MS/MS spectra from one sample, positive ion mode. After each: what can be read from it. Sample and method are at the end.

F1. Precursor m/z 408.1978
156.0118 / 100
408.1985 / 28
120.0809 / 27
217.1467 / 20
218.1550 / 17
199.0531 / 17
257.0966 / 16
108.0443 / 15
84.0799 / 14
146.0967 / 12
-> Best ion formula, uncertain: C20H30N3O4S+. RT 3.3 min.

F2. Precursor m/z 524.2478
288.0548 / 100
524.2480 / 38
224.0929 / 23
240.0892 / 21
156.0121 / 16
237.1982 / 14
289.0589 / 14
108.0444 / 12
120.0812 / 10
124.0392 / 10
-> By mass alone: 124.0392 C6H6NO2+, 108.0444 C6H6NO+. RT 3.6 min.

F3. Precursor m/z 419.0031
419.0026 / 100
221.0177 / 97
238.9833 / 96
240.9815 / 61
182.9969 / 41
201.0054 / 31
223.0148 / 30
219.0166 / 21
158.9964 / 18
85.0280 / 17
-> [M+Na]+ of C12H19Cl3O8; probably Sucralose, OCC1OC(OC2(CCl)OC(CCl)C(O)C2O)C(O)C(O)C1Cl or a near isomer. RT 2.5 min.
Possible structures for C12H19Cl3O8 [M+Na]+ (probability): Sucralose, OCC1OC(OC2(CCl)OC(CCl)C(O)C2O)C(O)C(O)C1Cl (31%); OC1C(CCl)OC(OC2(CCl)OC(CCl)C(O)C2O)C(O)C1O (18%); OCC1OC(CCl)(OC2OC(CCl)C(Cl)C(O)C2O)C(O)C1O (12%); OCC1(OC2OC(CCl)C(Cl)C(O)C2O)OC(CCl)C(O)C1O (11%); CC1(OC2OC(CO)C(Cl)C(O)C2O)OC(C(Cl)Cl)C(O)C1O (8%); other (20%)
Assigned peaks: m/z 419.0026 precursor; m/z 223.0148 C11H8ClO3+; m/z 85.0280 C4H5O2+

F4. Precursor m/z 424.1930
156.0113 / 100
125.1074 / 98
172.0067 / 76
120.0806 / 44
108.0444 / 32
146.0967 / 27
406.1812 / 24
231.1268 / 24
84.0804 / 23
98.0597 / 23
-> Mass differences fit H2O to 406.1812. By mass alone: 125.1074 C7H13N2+, 120.0806 C8H10N+, 108.0444 C6H6NO+, 98.0597 C5H8NO+, 84.0804 C5H10N+. Often a marker: 120.0806 (phenylalanine immonium), 84.0804 (lysine or pipecolate immonium); isomers are possible. RT 3.4 min.

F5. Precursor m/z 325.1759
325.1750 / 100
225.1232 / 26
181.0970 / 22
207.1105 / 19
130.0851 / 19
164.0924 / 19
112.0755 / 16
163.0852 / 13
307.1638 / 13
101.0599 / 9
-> Best ion formula, uncertain: C16H25N2O5+. This scan alone may not settle the call. RT 2.6 min.
Assigned peaks: m/z 325.1750 precursor; m/z 307.1638 C16H23N2O4+ (H2O lost); m/z 207.1105 C11H15N2O2+; m/z 164.0924 C9H12N2O+•; m/z 163.0852 C9H11N2O+; m/z 130.0851 C6H12NO2+; m/z 112.0755 C6H10NO+; m/z 101.0599 C5H9O2+

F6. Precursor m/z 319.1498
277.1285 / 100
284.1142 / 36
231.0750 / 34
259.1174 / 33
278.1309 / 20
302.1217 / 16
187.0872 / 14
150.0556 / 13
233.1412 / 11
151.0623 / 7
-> Best ion formula, uncertain: C14H19N6O3+. RT 1.9 min.
Assigned peaks: m/z 302.1217 C14H16N5O3+ (NH3 lost); m/z 277.1285 C13H17N4O3+ (CH2N2 lost); m/z 259.1174 C13H15N4O2+ (CH4N2O lost); m/z 231.0750 C12H11N2O3+ (C2H8N4 lost)

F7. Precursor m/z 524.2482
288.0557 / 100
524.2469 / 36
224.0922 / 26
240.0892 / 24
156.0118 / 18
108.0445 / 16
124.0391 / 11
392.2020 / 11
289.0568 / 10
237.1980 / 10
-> Mass differences fit C5H8O4 to 392.2020. By mass alone: 124.0391 C6H6NO2+, 108.0445 C6H6NO+. RT 3.6 min.

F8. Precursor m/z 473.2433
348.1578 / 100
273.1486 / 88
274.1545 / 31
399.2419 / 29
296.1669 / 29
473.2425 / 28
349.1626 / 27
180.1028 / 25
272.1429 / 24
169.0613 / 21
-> Mass differences fit C2H2O3 to 399.2419. RT 3.4 min.

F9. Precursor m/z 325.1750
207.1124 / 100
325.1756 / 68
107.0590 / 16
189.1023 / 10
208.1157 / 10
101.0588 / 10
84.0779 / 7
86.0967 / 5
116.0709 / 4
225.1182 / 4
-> Best ion formula, uncertain: C16H25N2O5+. This scan alone may not settle the call. RT 1.9 min.
Assigned peaks: m/z 325.1756 precursor; m/z 207.1124 C11H15N2O2+; m/z 107.0590 C6H7N2+; m/z 101.0588 C5H9O2+; m/z 86.0967 C5H12N+

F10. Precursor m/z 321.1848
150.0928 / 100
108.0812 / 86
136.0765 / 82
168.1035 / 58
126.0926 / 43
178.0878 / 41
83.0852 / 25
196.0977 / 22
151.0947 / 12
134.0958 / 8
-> By mass alone: 134.0958 C9H12N+, 83.0852 C6H11+. RT 3.9 min.

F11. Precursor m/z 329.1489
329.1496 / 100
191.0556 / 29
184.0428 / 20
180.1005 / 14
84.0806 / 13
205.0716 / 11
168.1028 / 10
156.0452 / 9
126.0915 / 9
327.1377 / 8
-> By mass alone: 84.0806 C5H10N+. Often a marker: 84.0806 (lysine or pipecolate immonium); isomers are possible. RT 3.3 min.

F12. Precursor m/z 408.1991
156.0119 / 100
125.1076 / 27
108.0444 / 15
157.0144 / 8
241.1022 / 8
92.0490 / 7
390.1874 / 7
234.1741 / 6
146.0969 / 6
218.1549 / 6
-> By mass alone: 108.0444 C6H6NO+, 92.0490 C6H6N+. RT 3.5 min.

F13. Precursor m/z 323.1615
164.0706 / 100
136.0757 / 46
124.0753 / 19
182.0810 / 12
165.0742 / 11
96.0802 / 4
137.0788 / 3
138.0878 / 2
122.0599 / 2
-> The ion is C16H23N2O5+. This scan alone may not settle the call. RT 3.1 min.

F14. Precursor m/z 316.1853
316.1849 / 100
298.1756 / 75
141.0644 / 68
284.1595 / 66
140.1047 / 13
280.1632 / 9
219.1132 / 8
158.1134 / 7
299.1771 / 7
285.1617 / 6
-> Mass differences fit 2 H2O to 280.1632. Ranked ion formulas (unconfirmed): C14H26N3O5+ (64% of fragment height). The first would be C14H25N3O5 as [M+H]+. If C14H26N3O5+: fragment formulas: 298.1756 C14H24N3O4+, 284.1595 C13H22N3O4+, 280.1632 C14H22N3O3+, 141.0644 C6H9N2O2+, 140.1047 C8H14NO+. RT 2.6 min.

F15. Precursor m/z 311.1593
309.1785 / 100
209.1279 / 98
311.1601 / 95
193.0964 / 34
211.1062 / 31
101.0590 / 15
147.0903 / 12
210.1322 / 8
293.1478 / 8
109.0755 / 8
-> By mass alone: 109.0755 C6H9N2+. RT 2.6 min.

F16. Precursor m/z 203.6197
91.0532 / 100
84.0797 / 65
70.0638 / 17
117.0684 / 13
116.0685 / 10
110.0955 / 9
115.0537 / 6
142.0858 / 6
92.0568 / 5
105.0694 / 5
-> No confident match or formula. RT 2.4 min.

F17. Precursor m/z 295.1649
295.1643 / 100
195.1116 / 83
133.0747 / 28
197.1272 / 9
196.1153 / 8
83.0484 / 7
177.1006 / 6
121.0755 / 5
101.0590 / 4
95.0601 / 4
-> Best ion formula, uncertain: C15H23N2O4+. RT 2.2 min.
Assigned peaks: m/z 295.1643 precursor; m/z 197.1272 C10H17N2O2+ (C5H6O2 lost); m/z 195.1116 C10H15N2O2+; m/z 177.1006 C10H13N2O+; m/z 133.0747 C8H9N2+; m/z 121.0755 C7H9N2+; m/z 101.0590 C5H9O2+; m/z 95.0601 C5H7N2+; m/z 83.0484 C5H7O+

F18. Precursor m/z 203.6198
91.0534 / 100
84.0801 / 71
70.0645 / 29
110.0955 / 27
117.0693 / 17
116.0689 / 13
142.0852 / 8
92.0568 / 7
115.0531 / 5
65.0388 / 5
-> Unknown. RT 1.9 min.

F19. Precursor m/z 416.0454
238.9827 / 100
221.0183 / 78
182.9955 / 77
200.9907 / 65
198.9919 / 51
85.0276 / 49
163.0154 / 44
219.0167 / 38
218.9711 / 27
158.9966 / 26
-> By mass alone: 85.0276 C4H5O2+. RT 2.5 min.

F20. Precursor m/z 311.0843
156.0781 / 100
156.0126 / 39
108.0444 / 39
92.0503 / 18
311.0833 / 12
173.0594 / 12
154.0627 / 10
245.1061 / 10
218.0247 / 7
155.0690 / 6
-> By mass alone: 108.0444 C6H6NO+. RT 3.8 min.

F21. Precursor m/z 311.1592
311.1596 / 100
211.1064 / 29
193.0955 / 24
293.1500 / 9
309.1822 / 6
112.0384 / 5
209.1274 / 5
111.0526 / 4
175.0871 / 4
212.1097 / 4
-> Best ion formula, uncertain: C15H23N2O5+. RT 2.5 min.
Assigned peaks: m/z 311.1596 precursor; m/z 211.1064 C10H15N2O3+; m/z 209.1274 C11H17N2O2+; m/z 193.0955 C10H13N2O2+; m/z 112.0384 C5H6NO2+

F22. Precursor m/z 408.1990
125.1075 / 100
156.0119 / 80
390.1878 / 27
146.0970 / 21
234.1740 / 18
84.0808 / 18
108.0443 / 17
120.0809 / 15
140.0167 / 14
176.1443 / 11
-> Mass differences fit H2O to 390.1878. By mass alone: 108.0443 C6H6NO+, 84.0808 C5H10N+. Often a marker: 84.0808 (lysine or pipecolate immonium); isomers are possible. RT 3.5 min.

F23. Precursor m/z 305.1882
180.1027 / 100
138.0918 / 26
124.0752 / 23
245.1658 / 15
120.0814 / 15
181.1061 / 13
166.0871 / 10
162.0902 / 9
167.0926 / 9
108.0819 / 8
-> Mass differences fit C2H4O2 to 245.1658. Ranked ion formulas (unconfirmed): C14H29N2O3S+ (62% of fragment height). RT 3.6 min.

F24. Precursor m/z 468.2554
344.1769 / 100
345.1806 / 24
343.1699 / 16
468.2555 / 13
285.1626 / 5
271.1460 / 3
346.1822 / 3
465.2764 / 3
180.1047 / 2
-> Ranked ion formulas (unconfirmed): C28H38NO3S+ (83% of fragment height). RT 3.8 min.

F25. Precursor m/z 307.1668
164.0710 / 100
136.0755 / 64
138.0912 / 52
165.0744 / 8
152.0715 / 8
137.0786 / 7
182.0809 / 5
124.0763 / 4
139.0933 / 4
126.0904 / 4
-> The ion is C16H23N2O4+. RT 3.3 min.
Assigned peaks: m/z 182.0809 C9H12NO3+; m/z 138.0912 C8H12NO+; m/z 136.0755 C8H10NO+

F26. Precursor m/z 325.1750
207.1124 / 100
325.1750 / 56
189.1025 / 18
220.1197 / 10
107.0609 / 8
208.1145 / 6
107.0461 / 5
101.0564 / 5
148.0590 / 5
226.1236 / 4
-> Best ion formula, uncertain: C16H25N2O5+. This scan alone may not settle the call. RT 1.9 min.
Assigned peaks: m/z 325.1750 precursor; m/z 220.1197 C12H16N2O2+•; m/z 207.1124 C11H15N2O2+; m/z 148.0590 C5H10NO4+

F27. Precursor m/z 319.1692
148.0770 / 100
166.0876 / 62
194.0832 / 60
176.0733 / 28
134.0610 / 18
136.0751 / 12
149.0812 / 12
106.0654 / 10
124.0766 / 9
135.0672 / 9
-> By mass alone: 106.0654 C7H8N+. RT 3.9 min.

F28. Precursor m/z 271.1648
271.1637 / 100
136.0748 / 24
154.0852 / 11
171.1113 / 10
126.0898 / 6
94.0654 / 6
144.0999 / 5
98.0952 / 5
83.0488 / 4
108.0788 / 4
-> C13H23N2O4+; most likely C13H22N2O4 as [M+H]+. No structure assigned. RT 1.7 min.
Possible structures for C13H22N2O4 [M+H]+ (probability): O=C(O)CCCCN=CCC=NCCCCC(=O)O (in silico) (10%); other (90%)
Assigned peaks: m/z 271.1637 precursor; m/z 171.1113 C8H15N2O2+; m/z 154.0852 C8H12NO2+; m/z 144.0999 C7H14NO2+; m/z 136.0748 C8H10NO+; m/z 126.0898 C7H12NO+; m/z 108.0788 C7H10N+; m/z 98.0952 C6H12N+; m/z 94.0654 C6H8N+; m/z 83.0488 C5H7O+

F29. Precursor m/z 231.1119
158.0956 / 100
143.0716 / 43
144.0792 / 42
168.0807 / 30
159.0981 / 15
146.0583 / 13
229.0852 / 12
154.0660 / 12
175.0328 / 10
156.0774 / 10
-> Likely Tetrahydroharman-3-carboxylic acid, CC1NC(C(=O)O)Cc2c1[nH]c1ccccc21 (C13H14N2O2, [M+H]+). Class: Harmala alkaloids. RT 1.6 min.
Possible structures for C13H14N2O2 [M+H]+ (probability): Tetrahydroharman-3-carboxylic acid, CC1NC(C(=O)O)Cc2c1[nH]c1ccccc21 (71%); CC1c2c([nH]c3ccccc23)CNC1C(=O)O (4%); other (25%)
Assigned peaks: m/z 158.0956 C11H12N+ (C2H3NO2 lost); m/z 146.0583 C9H8NO+ (C4H7NO lost); m/z 144.0792 C10H10N+ (C3H5NO2 lost); m/z 143.0716 C10H9N+•

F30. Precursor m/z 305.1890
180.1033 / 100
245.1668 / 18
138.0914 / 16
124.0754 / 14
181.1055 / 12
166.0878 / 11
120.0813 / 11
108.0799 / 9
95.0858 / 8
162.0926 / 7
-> Mass differences fit C2H4O2 to 245.1668. By mass alone: 95.0858 C7H11+. RT 3.7 min.

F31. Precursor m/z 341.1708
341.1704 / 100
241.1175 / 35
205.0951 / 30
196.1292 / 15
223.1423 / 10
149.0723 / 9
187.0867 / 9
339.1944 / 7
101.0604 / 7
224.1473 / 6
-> C16H25N2O6+; most likely C16H24N2O6 as [M+H]+. No structure assigned. This scan alone may not settle the call. RT 2.4 min.
Assigned peaks: m/z 341.1704 precursor; m/z 241.1175 C11H17N2O4+; m/z 223.1423 C12H19N2O2+; m/z 205.0951 C11H13N2O2+

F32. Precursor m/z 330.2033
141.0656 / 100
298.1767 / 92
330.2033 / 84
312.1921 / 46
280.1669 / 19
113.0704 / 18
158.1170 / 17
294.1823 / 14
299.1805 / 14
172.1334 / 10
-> Mass differences fit H2O to 312.1921, CH4O to 298.1767, 2 H2O to 294.1823. By mass alone: 158.1170 C8H16NO2+, 113.0704 C5H9N2O+. RT 3.1 min.

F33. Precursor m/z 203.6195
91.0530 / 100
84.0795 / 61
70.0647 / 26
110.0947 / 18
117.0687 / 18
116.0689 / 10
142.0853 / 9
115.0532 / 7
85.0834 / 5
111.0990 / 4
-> Unassigned. RT 1.8 min.

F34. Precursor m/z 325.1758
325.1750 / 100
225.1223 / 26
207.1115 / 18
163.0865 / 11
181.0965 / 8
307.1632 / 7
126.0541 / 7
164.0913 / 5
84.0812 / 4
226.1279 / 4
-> Best ion formula, uncertain: C16H25N2O5+. This scan alone may not settle the call. RT 2.7 min.
Assigned peaks: m/z 325.1750 precursor; m/z 307.1632 C16H23N2O4+ (H2O lost); m/z 225.1223 C11H17N2O3+; m/z 207.1115 C11H15N2O2+; m/z 181.0965 C9H13N2O2+; m/z 126.0541 C6H8NO2+; m/z 84.0812 C5H10N+

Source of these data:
Species: Homo sapiens
MS platform: maXis
Study design: Fecal samples from people with HIV who use opioids and methamphetamine were profiled by untargeted metabolomics. Each sample was run with and without a buffer, alongside blanks and standard mixes. The design mainly compares the two preparations.
Preparation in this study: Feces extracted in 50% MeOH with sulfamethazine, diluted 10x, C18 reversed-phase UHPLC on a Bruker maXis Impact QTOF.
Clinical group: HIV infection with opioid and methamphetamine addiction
Method: C18 RP-UHPLC, Bruker maXis Impact
Material: feces
Extract: 50% methanol
Treatment: no buffer
Dataset: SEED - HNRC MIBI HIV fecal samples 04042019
